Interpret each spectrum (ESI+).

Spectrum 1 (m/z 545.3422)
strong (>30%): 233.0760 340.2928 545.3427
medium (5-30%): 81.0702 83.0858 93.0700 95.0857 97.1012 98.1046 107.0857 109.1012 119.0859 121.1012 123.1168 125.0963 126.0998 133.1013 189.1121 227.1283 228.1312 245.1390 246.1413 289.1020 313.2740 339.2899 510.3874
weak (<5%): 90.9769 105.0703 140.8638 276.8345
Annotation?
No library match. Formula: undetermined. Fragments with one fitting formula: 133.1013 C10H13+, 125.0963 C8H13O+, 123.1168 C9H15+, 121.1012 C9H13+, 119.0859 C9H11+, 109.1012 C8H13+, 107.0857 C8H11+, 105.0703 C8H9+, 97.1012 C7H13+, 95.0857 C7H11+, 93.0700 C7H9+, 83.0858 C6H11+, 81.0702 C6H9+. Elutes at 6.8 min.

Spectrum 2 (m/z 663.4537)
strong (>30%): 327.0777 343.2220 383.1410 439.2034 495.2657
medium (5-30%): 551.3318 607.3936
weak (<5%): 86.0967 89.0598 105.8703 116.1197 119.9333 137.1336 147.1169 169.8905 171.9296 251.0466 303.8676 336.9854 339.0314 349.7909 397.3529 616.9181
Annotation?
The ion is C42H64O4P+. Elutes at 5.8 min.
Assigned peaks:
607.3936 C38H56O4P+ loss of C4H8
495.2657 C30H40O4P+
439.2034 C26H32O4P+
383.1410 C22H24O4P+
327.0777 C18H16O4P+

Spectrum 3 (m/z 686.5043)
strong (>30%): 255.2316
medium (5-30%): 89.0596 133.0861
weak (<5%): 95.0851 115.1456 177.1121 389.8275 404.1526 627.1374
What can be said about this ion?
Tentatively CCCCCCCCCCCCCC(=O)OCCOCCOCCOCCOCCOCCOCCOCCOCCOCCO or a related isomer (C34H68O12, [M+NH4]+). Elutes at 6.0 min.
Possible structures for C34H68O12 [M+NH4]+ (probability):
0.62 CCCCCCCCCCCCCC(=O)OCCOCCOCCOCCOCCOCCOCCOCCOCCOCCO
0.38 none of these
Assigned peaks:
255.2316 C16H31O2+
133.0861 C6H13O3+
89.0596 C4H9O2+

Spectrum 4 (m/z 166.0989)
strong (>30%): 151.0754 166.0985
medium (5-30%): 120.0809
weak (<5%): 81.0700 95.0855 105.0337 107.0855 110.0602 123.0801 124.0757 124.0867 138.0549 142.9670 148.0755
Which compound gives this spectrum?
Best ion formula, uncertain: C8H17KN+. This ion alone may not settle the call. Elutes at 2.7 min.

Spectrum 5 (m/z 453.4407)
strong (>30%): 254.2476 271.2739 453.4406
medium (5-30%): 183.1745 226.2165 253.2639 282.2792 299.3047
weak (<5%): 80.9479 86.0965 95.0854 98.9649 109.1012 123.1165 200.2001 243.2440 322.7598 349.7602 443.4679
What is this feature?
Likely N-[4-(dodecanoylamino)butyl]dodecanamide, CCCCCCCCCCCC(=O)NCCCCNC(=O)CCCCCCCCCCC or a close isomer (C28H56N2O2, [M+H]+). Class: Fatty Acyls. Elutes at 7.0 min.
Possible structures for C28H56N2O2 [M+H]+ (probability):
0.70 N-[4-(dodecanoylamino)butyl]dodecanamide, CCCCCCCCCCCC(=O)NCCCCNC(=O)CCCCCCCCCCC
0.30 none of these
Assigned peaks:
453.4406 precursor
299.3047 C18H39N2O+
282.2792 C18H36NO+
271.2739 C16H35N2O+
254.2476 C16H32NO+
253.2639 C16H33N2+
243.2440 C14H31N2O+
226.2165 C14H28NO+
183.1745 C12H23O+

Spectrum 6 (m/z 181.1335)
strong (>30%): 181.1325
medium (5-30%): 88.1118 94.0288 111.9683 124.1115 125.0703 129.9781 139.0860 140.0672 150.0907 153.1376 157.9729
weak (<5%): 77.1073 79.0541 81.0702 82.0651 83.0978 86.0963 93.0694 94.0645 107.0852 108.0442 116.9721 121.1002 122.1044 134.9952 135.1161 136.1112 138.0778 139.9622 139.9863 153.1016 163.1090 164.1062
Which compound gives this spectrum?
Likely formula C10H16N2O ([M+H]+, ion C10H17N2O+). This scan alone may not settle the call. Elutes at 3.3 min.
Assigned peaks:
181.1325 precursor
164.1062 C10H14NO+ loss of NH3
153.1016 C8H13N2O+ loss of C2H4
150.0907 C9H12NO+ loss of CH5N
139.0860 C7H11N2O+ loss of C3H6
138.0778 C7H10N2O+•
136.1112 C9H14N+ loss of CH3NO
125.0703 C6H9N2O+ loss of C4H8
124.1115 C8H14N+ loss of C2H3NO
121.1002 C9H13+ loss of CH4N2O
108.0442 C6H6NO+ loss of C4H11N
107.0852 C8H11+ loss of C2H6N2O
94.0645 C6H8N+ loss of C4H9NO
94.0288 C5H4NO+ loss of C5H13N
93.0694 C7H9+ loss of C3H8N2O
88.1118 C5H14N+ loss of C5H3NO
86.0963 C5H12N+ loss of C5H5NO
82.0651 C5H8N+ loss of C5H9NO
81.0702 C6H9+
79.0541 C6H7+

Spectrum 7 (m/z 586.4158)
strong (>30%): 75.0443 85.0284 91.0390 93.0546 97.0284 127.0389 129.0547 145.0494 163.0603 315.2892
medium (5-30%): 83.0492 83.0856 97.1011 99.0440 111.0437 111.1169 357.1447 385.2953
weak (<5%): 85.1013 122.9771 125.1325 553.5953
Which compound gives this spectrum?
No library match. Tentative formulas, best first: C28H60NO11+, score 0.48. Fragments with one fitting formula: 129.0547 C6H9O3+, 127.0389 C6H7O3+, 111.1169 C8H15+, 99.0440 C5H7O2+, 97.1011 C7H13+, 97.0284 C5H5O2+, 93.0546 C3H9O3+, 91.0390 C3H7O3+, 85.0284 C4H5O2+, 83.0856 C6H11+, 83.0492 C5H7O+, 75.0443 C3H7O2+. Elutes at 5.0 min.

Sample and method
Organism: Homo sapiens
Mass spectrometer: Q Exactive
Sample: extract: methanol-water (1:1); method: C18 reverse phase, ESI positive, Q Exactive; clinical group: no disease reported; material: tooth powder
Data set: phase2 1000 teeth
